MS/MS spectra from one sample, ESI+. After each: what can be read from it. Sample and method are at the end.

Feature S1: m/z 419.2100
86.097 100 C5H12N+
219.134 60 C9H19N2O4+
72.081 53 C4H10N+
74.060 46 C3H8NO+
132.102 44 C6H14NO2+
102.055 42 C4H8NO2+
70.065 38 C4H8N+
173.092 32 C7H13N2O3+
201.088 28 C8H13N2O4+
173.129 27 C8H17N2O2+
201.124 26 C9H17N2O3+
215.139 23 C10H19N2O3+
159.078 23
84.045 21 C4H6NO+
217.085 21 C13H13O3+
110.071 19 C5H8N3+
141.066 18 C6H9N2O2+
187.074 18
203.103 18 C8H15N2O4+
233.149 18 C10H21N2O4+
60.045 18 C2H6NO+
231.097 17 C9H15N2O5+
120.081 16 C8H10N+
288.123 15 C16H18NO4+
155.084 13
101.072 12 C4H9N2O+
159.094 12
129.068 12
Assignment: C17H31N4O8+; most likely C17H30N4O8 as [M+H]+. No structure assigned. tR 83 s.

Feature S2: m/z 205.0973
188.071 100 C11H10NO2+ (NH3 lost)
146.060 76 C9H8NO+ (C2H5NO lost)
178.050 65
189.074 15
144.081 12 C10H10N+ (CH3NO2 lost)
147.064 8
159.091 8 C10H11N2+ tryptophan immonium
118.065 8 C8H8N+ (C3H5NO2 lost)
132.081 4 C9H10N+ (C2H3NO2 lost)
170.060 4 C11H8NO+ (H2O + NH3 lost)
179.053 4
145.084 1
132.044 1
142.065 1
205.097 1 precursor
138.055 1
120.081 1
126.055 1
160.095 1
143.073 1
Assignment: Likely Tryptophan, NC(Cc1c[nH]c2ccccc12)C(=O)O (C11H12N2O2, [M+H]+). Class: Indoles and derivatives. tR 79 s.
Ranked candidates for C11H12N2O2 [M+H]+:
Tryptophan, NC(Cc1c[nH]c2ccccc12)C(=O)O: 0.88
none of these: 0.12

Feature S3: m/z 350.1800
120.081 100 C8H10N+
350.181 72 precursor
72.081 57 C4H10N+
143.118 46
86.096 44 C5H12N+
166.086 37 C9H12NO2+
70.065 33 C4H8N+
136.076 23 C8H10NO+
141.066 22
159.077 18
171.113 18
84.044 17 C4H6NO+
187.072 17
182.082 15 C9H12NO3+
110.071 13
102.055 12 C4H8NO2+
157.097 11
235.111 11
177.102 11
129.103 10
74.060 10 C3H8NO+
290.159 10 C13H24NO6+ (C2H4O2 lost)
84.081 9 C5H10N+
223.111 8
186.091 8 C12H12NO+
179.036 8
60.045 8 C2H6NO+
165.057 7
Assignment: Ion formula probably C15H28NO8+. A better scan would help confirm this. tR 84 s.

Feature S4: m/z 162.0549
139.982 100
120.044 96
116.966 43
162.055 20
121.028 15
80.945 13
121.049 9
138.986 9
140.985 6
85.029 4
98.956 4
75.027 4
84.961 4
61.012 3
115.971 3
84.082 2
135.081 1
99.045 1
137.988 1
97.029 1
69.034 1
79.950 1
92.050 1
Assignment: Ion formula C9H8NO2+; adduct and structure open. Some main peaks are unassigned, so the spectrum may be mixed. tR 86 s.

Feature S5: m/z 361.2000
86.096 100 C5H12N+
309.180 50
203.103 38 C8H15N2O4+
200.131 37
231.097 35 C9H15N2O5+
307.164 29 C16H23N2O4+ (3 H2O lost)
74.061 23 C3H8NO+
325.175 22 C16H25N2O5+ (2 H2O lost)
140.071 22 C7H10NO2+
164.107 21 C10H14NO+
199.181 20 C11H23N2O+
72.081 19 C4H10N+
150.091 19 C9H12NO+
70.065 18 C4H8N+
116.072 17
132.102 13 C6H14NO2+
84.045 12 C4H6NO+
84.081 12 C5H10N+
168.065 11 C8H10NO3+
186.115 11
102.093 10 C5H12NO+
102.055 10 C4H8NO2+
227.175 9 C12H23N2O2+
129.102 8 C6H13N2O+
87.100 8
185.095 8 C13H13O+
263.175 8 C15H23N2O2+ (CH6O5 lost)
218.139 8 C10H20NO4+
Assignment: C16H29N2O7+; most likely C16H28N2O7 as [M+H]+. No structure assigned. tR 82 s.

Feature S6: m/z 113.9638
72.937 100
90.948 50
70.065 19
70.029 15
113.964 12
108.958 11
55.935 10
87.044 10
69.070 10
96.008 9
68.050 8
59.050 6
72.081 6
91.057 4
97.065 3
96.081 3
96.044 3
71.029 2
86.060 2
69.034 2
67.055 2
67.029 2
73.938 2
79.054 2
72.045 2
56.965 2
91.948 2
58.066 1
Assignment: Likely iron adduct ion: FeC2H4NO+. tR 83 s.

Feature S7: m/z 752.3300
102.055 100 C4H8NO2+
86.096 64 C5H12N+
199.071 46
157.061 44 C6H9N2O3+
286.103 35
84.044 33 C4H6NO+
217.082 32
241.081 31
173.128 30 C8H17N2O2+
259.092 25
147.076 24 C5H11N2O3+
60.045 24 C2H6NO+
328.113 24
129.066 23 C5H9N2O2+
175.072 22
346.124 20
189.087 19
310.102 15
181.061 15 C8H9N2O3+
201.123 14 C9H17N2O3+
433.166 12
171.076 10 C7H11N2O3+
130.050 9 C5H8NO3+
155.120 8
502.187 8
215.142 7 C15H19O+
231.101 7
213.090 7 C14H13O2+
Assignment: Ion formula probably C29H50N7O16+. tR 77 s.

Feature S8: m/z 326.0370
326.037 100 precursor
308.026 72 C11H10N5O2S2+ (H2O lost)
233.036 48
261.031 45
70.065 44 C4H8N+
86.096 33
213.123 24
260.023 19 C10H6N5O2S+ (CH6OS lost)
246.044 19 C10H8N5OS+ (CH4O2S lost)
232.028 13 C9H6N5OS+ (C2H6O2S lost)
72.081 12
110.071 12 C5H8N3+
309.028 10
295.019 10
120.081 9 C8H10N+
211.144 9
183.152 9
84.081 9
280.000 9
279.023 9
234.042 8
262.037 8
229.155 7
129.102 7
280.035 7
116.071 7
136.076 6 C8H10NO+
60.045 6 C2H6NO+
Assignment: Likely Urothion, CSc1c(C(O)CO)sc2nc3nc(N)[nH]c(=O)c3nc12 (C11H11N5O3S2, [M+H]+). Class: Pteridines and derivatives. tR 87 s.
Ranked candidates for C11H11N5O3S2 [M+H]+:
Urothion, CSc1c(C(O)CO)sc2nc3nc(N)[nH]c(=O)c3nc12: 0.76
none of these: 0.24

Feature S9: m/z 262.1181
86.096 100 C5H12N+
70.065 94 C4H8N+
245.092 43 C13H13N2O3+ (NH3 lost)
144.081 36 C10H10N+
159.092 34 C10H11N2+
170.060 16 C11H8NO+ (C2H8N2O2 lost)
132.102 16
60.045 13 C2H6NO+
132.081 12 C9H10N+
150.058 11
84.045 11 C4H6NO+
84.081 10 C5H10N+
246.096 8
203.081 7 C11H11N2O2+ (C2H5NO lost)
130.065 7 C9H8N+
120.081 6 C8H10N+
110.071 6 C5H8N3+
129.102 5
72.081 5 C4H10N+
87.100 5
130.050 5 C5H8NO3+
160.095 5
145.084 4
74.060 3
136.076 3
147.113 3
74.024 3
130.087 3
Assignment: [M+H]+ of C13H15N3O3; probably Trp-gly, NC(Cc1c[nH]c2ccccc12)C(=O)NCC(=O)O or a near isomer. Class: Carboxylic acids and derivatives. tR 79 s.
Ranked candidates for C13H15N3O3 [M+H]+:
Trp-gly, NC(Cc1c[nH]c2ccccc12)C(=O)NCC(=O)O: 0.76
none of these: 0.24

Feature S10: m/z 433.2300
72.081 100 C4H10N+
86.096 78 C5H12N+
70.065 25 C4H8N+
102.055 20 C4H8NO2+
217.082 18 C8H13N2O5+
201.124 18 C9H17N2O3+
74.060 14 C3H8NO+
84.044 13 C4H6NO+
229.122 13 C15H17O2+
187.108 13 C8H15N2O3+
132.102 12 C6H14NO2+
189.090 11
243.134 11 C11H19N2O4+
173.128 10 C8H17N2O2+
187.147 10 C14H19+
197.129 10 C10H17N2O2+
205.122 10 C13H17O2+
110.071 10 C5H8N3+
233.149 9 C10H21N2O4+
201.090 9 C13H13O2+
173.095 8
171.079 8
155.083 7
316.156 7
219.137 7 C14H19O2+
203.105 6
101.072 6 C4H9N2O+
116.072 6
Assignment: C18H33N4O8+; most likely C18H32N4O8 as [M+H]+. No structure assigned. A better scan would help confirm this. tR 83 s.

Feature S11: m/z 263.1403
70.065 100 C4H8N+
86.096 65 C5H12N+
60.045 24 C2H6NO+
263.139 15 precursor
144.081 9 C10H10N+
159.092 9 C10H11N2+
245.092 8
150.058 8
246.097 6
84.081 6 C5H10N+
72.081 6 C4H10N+
74.060 6 C3H8NO+
110.071 5
129.102 5 C6H13N2O+
87.101 4
132.081 4 C9H10N+
84.044 4 C4H6NO+
71.069 4
122.071 4
120.081 4
170.062 3
136.078 3
102.056 3
145.085 3
69.070 3
130.067 2
70.030 2
56.050 2
Assignment: Ion formula probably C14H19N2O3+. tR 81 s.

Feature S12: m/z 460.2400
86.096 100 C5H12N+
72.081 54 C4H10N+
173.092 32 C7H13N2O3+
243.133 32 C11H19N2O4+
70.065 31 C4H8N+
102.055 28 C4H8NO2+
201.087 27 C8H13N2O4+
197.132 27 C15H17+
84.044 22 C4H6NO+
132.102 18 C6H14NO2+
129.102 11 C6H13N2O+
155.082 10 C7H11N2O2+
183.116 10 C14H15+
129.068 9
156.079 9
215.143 8 C15H19O+
159.079 8
84.082 8 C5H10N+
245.080 7 C14H13O4+
201.127 7 C14H17O+
215.106 7 C14H15O2+
217.085 7 C13H13O3+
136.078 7
217.122 6 C14H17O2+
87.056 6 C3H7N2O+
74.061 6 C3H8NO+
245.116 6 C15H17O3+
101.072 6 C4H9N2O+
Assignment: C19H34N5O8+; most likely C19H33N5O8 as [M+H]+. No structure assigned. tR 87 s.

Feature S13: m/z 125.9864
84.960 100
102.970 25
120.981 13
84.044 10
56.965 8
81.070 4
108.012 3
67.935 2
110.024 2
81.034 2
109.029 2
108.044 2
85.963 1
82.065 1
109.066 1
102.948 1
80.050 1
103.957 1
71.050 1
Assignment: Likely calcium adduct ion: CaC3H4NO2+. tR 87 s.

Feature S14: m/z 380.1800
120.081 100 C8H10N+
72.081 65 C4H10N+
86.096 34 C5H12N+
219.150 34 C13H19N2O+
70.065 25 C4H8N+
74.060 24 C3H8NO+
136.076 20 C8H10NO+
173.129 19 C8H17N2O2+
110.071 18 C5H8N3+
84.044 15 C4H6NO+
201.124 14 C9H17N2O3+
84.081 13 C5H10N+
177.102 11 C10H13N2O+
159.076 11 C6H11N2O3+
216.098 11 C8H14N3O4+
247.144 10 C14H19N2O2+
129.102 10 C6H13N2O+
116.072 9
102.055 8 C4H8NO2+
121.084 8
217.081 8 C8H13N2O5+
223.158 8
237.127 8 C17H17O+
60.045 7 C2H6NO+
128.109 7
281.117 7
166.088 7
189.089 6
Assignment: [M+H]+ of C18H25N3O6; probably Val-Phe-Asp, CC(C)C(N)C(=O)NC(Cc1ccccc1)C(=O)NC(CC(=O)O)C(=O)O or a near isomer. Class: Polypeptides. tR 86 s.
Ranked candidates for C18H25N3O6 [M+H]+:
Val-Phe-Asp, CC(C)C(N)C(=O)NC(Cc1ccccc1)C(=O)NC(CC(=O)O)C(=O)O: 0.71
none of these: 0.29

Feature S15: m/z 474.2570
86.096 100 C5H12N+
72.081 57 C4H10N+
70.065 39 C4H8N+
203.106 22 C13H15O2+
229.118 18 C10H17N2O4+
84.044 12 C4H6NO+
183.113 12 C9H15N2O2+
201.125 12 C9H17N2O3+
101.071 12 C4H9N2O+
102.056 10 C4H8NO2+
215.142 10
173.094 10
187.110 9
74.061 9 C3H8NO+
110.072 8
84.082 8 C5H10N+
212.107 8 C14H14NO+
228.138 8 C15H18NO+
258.112 7 C15H16NO3+
216.126 6
159.078 6
243.135 6 C11H19N2O4+
129.067 6
118.087 6 C5H12NO2+
357.179 6 C15H25N4O6+
129.103 4
440.242 4
232.132 4
Assignment: Ion formula probably C20H36N5O8+. A better scan would help confirm this. tR 87 s.

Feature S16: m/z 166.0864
120.081 100 C8H10N+ (CH2O2 lost)
84.960 68
138.055 30 C7H8NO2+ (C2H4 lost)
102.970 19
142.967 13
67.055 12 C5H7+ (C4H5NO2 lost)
121.084 11
120.981 9
116.966 5
95.049 5 C6H7O+ (C3H5NO lost)
74.024 5 C2H4NO2+ (C7H8 lost)
84.081 4 C5H10N+ (C4H2O2 lost)
143.997 4
107.050 4
103.055 4
139.984 3
126.056 3
166.088 3 precursor
107.087 3
121.066 3
139.060 3
131.051 3
149.073 2
86.097 2
121.103 2
93.071 2
70.066 2
125.072 2
Assignment: [M+H]+ of C9H11NO2; a weak lead is Phenylalanine, NC(Cc1ccccc1)C(=O)O or something close to it. tR 85 s.
Ranked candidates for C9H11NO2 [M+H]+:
Phenylalanine, NC(Cc1ccccc1)C(=O)O: 0.36
2-amino-2-cyclohepta-2,4,6-trien-1-ylacetic acid, NC(C(=O)O)C1C=CC=CC=C1: 0.04
none of these: 0.60

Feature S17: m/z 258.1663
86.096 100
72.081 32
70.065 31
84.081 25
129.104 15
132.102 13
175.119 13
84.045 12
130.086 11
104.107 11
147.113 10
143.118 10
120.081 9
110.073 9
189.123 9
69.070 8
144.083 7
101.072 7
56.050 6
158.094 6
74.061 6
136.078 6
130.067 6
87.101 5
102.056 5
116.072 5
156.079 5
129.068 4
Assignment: Small ions: 104.107 C5H14NO+, 101.072 C4H9N2O+, 86.096 C5H12N+, 74.061 C3H8NO+, 72.081 C4H10N+, 56.050 C3H6N+. Commonly read as 86.096 (leucine or isoleucine immonium), though other structures fit. Formula: undetermined. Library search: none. tR 77 s.

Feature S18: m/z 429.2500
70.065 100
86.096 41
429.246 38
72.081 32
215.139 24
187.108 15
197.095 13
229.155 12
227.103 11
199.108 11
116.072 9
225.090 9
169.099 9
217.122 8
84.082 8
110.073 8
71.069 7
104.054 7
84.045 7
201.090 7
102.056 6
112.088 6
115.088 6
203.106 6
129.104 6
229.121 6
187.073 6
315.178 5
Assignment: Small ions: 102.056 C4H8NO2+, 86.096 C5H12N+, 84.082 C5H10N+, 84.045 C4H6NO+, 72.081 C4H10N+, 70.065 C4H8N+. Commonly read as 86.096 (leucine or isoleucine immonium), 70.065 (proline immonium), though other structures fit. Candidate ion formulas, none certain: C23H33N4O4+ (score 0.47, explains 85%); C20H37N4O4S+ (score 0.10, explains 88%). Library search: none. tR 77 s.

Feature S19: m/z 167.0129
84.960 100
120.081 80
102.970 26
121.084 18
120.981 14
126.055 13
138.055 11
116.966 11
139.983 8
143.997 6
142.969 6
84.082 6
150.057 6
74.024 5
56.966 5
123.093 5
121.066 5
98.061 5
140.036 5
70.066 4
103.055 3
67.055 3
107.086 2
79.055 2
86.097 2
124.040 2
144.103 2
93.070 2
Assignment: Likely inorganic or metal-containing ion. A better scan would help confirm this. tR 79 s.

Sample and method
Species: Mus musculus
MS platform: Q Exactive
This injection: time: age 13 weeks; treatment: air (control); material: feces; medium: high-fat diet; method: RPLC positive mode Q Exactive; health: healthy; genotype: Ldlr knockout
Data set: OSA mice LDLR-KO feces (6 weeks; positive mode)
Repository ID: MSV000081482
